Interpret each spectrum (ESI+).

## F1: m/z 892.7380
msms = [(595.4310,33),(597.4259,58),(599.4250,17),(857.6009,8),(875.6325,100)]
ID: The ion is C57H98NO6+. This scan alone may not settle the call. Much of the strong signal is not assigned to this ion. Retention 26.0 min.

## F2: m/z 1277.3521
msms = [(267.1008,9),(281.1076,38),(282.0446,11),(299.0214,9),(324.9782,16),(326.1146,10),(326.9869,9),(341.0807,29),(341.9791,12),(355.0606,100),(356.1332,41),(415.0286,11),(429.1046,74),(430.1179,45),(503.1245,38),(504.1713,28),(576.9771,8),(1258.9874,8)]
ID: Likely siloxane background ion. This scan alone may not settle the call. Retention 26.1 min.

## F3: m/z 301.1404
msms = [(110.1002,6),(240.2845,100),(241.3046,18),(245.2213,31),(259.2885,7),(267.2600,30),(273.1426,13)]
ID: Best ion formula, uncertain: C16H22NaO4+. This scan alone may not settle the call. Retention 26.1 min.

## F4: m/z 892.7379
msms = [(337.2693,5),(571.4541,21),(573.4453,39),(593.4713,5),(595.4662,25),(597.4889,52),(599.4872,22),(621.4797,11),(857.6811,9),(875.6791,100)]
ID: Best ion formula, uncertain: C57H98NO6+. This scan alone may not settle the call. Much of the strong signal is not assigned to this ion. Retention 26.1 min.

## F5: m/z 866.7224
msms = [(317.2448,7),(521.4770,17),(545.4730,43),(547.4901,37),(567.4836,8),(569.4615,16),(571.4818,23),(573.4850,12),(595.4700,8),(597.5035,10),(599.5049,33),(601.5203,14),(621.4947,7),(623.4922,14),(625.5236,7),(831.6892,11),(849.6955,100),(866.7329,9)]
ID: Best ion formula, uncertain: C55H96NO6+. Likely class: Glycerolipids. Retention 26.2 min.
Peak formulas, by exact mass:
- 545.4730 C39H61O+
- 599.5049 C39H67O4+
- 601.5203 C39H69O4+
- 623.4922 C40H65NO4+•
- 831.6892 C55H91O5+
- 849.6955 C55H93O6+
- 866.7329 C55H96NO6+ (precursor)

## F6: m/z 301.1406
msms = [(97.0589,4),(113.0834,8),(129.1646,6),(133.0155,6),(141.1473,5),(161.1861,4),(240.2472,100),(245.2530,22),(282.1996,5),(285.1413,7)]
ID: Best ion formula, uncertain: C16H22NaO4+. This scan alone may not settle the call. Much of the strong signal is not assigned to this ion. Retention 26.5 min.

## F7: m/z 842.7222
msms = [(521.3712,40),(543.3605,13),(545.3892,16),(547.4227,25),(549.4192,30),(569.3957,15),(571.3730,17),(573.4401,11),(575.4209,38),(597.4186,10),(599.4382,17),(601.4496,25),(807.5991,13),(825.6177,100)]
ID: Best ion formula, uncertain: C53H96NO6+. Much of the strong signal is not assigned to this ion. Retention 26.5 min.

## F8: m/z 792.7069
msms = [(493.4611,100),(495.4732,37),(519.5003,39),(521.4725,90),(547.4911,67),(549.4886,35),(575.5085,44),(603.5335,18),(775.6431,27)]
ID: Best ion formula, uncertain: C49H94NO6+. Retention 26.6 min.

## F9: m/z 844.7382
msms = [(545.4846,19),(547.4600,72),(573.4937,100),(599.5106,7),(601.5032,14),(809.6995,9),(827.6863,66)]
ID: The ion is C53H98NO6+. Retention 26.7 min.

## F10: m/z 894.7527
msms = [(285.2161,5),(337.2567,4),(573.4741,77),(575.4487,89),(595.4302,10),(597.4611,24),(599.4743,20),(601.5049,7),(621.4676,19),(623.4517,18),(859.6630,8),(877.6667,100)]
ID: Best ion formula, uncertain: C57H100NO6+. Retention 26.7 min.

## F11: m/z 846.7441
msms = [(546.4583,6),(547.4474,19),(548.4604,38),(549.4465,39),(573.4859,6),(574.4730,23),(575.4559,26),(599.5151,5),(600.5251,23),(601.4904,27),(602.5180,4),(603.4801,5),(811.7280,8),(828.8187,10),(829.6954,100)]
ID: Best ion formula, uncertain: C53H98NO6+. What was isolated is the M+2 isotope of that ion. Retention 26.7 min.

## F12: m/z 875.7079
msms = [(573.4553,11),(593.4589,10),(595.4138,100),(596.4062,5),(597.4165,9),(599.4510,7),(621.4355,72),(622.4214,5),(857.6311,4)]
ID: The ion is C55H96NaO6+. This scan alone may not settle the call. Much of the strong signal is not assigned to this ion. Retention 26.8 min.

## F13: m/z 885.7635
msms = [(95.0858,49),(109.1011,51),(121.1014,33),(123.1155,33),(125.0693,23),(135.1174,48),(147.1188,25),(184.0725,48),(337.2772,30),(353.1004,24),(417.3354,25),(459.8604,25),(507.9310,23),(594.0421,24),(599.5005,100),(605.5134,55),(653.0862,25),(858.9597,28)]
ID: Low-mass fragments fit 135.1174 C10H15+, 121.1014 C9H13+, 109.1011 C8H13+, 95.0858 C7H11+. Formula: undetermined. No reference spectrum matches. Retention 26.8 min.

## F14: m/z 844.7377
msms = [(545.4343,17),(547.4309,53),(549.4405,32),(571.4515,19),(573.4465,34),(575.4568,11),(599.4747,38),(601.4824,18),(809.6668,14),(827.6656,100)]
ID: Best ion formula, uncertain: C53H98NO6+. Much of the strong signal is not assigned to this ion. Retention 26.8 min.

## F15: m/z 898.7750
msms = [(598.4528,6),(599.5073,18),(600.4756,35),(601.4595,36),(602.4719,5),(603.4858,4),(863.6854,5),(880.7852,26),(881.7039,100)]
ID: The ion is C57H102NO6+. What was isolated is the M+2 isotope of that ion. Retention 26.8 min.

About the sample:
Species: Homo sapiens
Instrument: LTQ Velos ETD
Sample metadata: clinical group: undiagnosed disease network participant (proband or relative); material: blood plasma; method: LC-MS/MS lipidomics positive mode
Title: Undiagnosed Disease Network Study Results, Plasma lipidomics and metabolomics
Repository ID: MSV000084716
